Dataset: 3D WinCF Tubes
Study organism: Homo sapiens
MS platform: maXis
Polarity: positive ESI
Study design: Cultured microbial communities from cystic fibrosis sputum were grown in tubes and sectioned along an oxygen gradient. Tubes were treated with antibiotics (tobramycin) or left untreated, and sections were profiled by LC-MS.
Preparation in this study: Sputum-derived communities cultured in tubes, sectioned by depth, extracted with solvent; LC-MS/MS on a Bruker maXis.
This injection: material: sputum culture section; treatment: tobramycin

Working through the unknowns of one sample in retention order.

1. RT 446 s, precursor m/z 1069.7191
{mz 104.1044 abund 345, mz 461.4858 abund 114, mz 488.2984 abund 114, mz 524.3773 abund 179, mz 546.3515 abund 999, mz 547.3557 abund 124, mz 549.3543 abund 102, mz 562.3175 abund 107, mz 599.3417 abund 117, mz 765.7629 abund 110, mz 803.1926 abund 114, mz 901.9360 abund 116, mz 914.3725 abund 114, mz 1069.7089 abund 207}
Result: The ion is C52H108N2NaO14P2+. Another ion of the same compound would help confirm this. Some main peaks are unassigned, so the spectrum may be mixed.

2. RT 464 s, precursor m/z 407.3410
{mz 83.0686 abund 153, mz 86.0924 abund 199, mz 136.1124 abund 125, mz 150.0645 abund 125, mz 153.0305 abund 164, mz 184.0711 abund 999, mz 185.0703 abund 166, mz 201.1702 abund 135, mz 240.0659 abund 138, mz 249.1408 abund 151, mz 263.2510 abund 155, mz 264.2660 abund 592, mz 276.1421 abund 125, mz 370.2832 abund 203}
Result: By mass alone: 136.1124 C9H14N+.

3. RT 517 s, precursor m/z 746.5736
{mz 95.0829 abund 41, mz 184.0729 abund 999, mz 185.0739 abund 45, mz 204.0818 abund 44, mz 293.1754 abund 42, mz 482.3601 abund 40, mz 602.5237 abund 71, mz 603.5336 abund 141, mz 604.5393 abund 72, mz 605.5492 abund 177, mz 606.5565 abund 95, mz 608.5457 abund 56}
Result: Ion formula probably C41H81NO8P+. Class: Glycerophospholipids.
Annotated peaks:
  204.0818: C15H10N+
  293.1754: C17H25O4+
  482.3601: C24H53NO6P+
  602.5237: C35H73NO4P+ (loss of C6H8O4)
  603.5336: C39H71O4+ (loss of C2H10NO4P)
  604.5393: C35H75NO4P+ (loss of C6H6O4)
  605.5492: C39H73O4+ (loss of C2H8NO4P)
  606.5565: C35H77NO4P+ (loss of C6H4O4)

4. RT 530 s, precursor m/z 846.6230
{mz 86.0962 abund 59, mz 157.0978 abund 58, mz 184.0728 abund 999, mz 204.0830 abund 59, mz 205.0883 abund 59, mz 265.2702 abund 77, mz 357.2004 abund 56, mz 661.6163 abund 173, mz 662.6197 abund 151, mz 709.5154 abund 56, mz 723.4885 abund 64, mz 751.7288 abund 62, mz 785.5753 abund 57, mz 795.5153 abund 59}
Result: Ion C46H89NO10P+, likely [M+H]+ of C46H88NO10P; structure open. Class: Glycerophospholipids.
Annotated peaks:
  86.0962: C5H12N+
  357.2004: C15H34O7P+
  661.6163: C43H81O4+ (loss of C3H8NO6P)
  662.6197: C39H85NO4P+ (loss of C7H4O6)

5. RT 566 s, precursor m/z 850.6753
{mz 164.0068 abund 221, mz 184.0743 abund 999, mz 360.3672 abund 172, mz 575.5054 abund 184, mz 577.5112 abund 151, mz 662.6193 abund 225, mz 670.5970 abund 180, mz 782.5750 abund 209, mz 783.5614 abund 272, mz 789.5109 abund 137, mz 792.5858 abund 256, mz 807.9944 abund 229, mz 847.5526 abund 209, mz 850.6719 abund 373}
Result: Ion formula probably C50H93NO7P+. A better scan would help confirm this.
